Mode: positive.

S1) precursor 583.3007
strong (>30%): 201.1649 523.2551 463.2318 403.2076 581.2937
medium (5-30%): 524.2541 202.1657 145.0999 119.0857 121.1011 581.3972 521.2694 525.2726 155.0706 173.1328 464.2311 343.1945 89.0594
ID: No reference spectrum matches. No formula scored well. Fragments with one fitting formula: 173.1328 C13H17+, 155.0706 C8H11O3+, 121.1011 C9H13+, 119.0857 C9H11+, 89.0594 C4H9O2+. Observed at 338 s.

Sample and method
Sample origin: Homo sapiens
Mass spectrometer: maXis impact HD
Extract: 90% ethanol-water
Method: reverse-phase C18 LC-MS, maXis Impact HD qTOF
Material: stool (fecal swab)
Project: American Gut Phase 1 - Metabolomics
